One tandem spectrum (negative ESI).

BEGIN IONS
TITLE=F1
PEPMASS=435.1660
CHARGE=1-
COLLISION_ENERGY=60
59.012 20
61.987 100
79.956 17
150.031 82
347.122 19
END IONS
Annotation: Tentative composition C22H27O9-. This ion alone may not settle the call. Much of the strong signal is not assigned to this ion. Eluted at 233 s.

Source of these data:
Mass spectrometer: Thermo Q Exactive Orbitrap
Run type: pooled QC
Sample metadata: material: Feces; chromatography: Reversed phase; ACQUITY UPLC HSS T3 (100 x 2.1mm, 1.8um); duration: 2 weeks
Project: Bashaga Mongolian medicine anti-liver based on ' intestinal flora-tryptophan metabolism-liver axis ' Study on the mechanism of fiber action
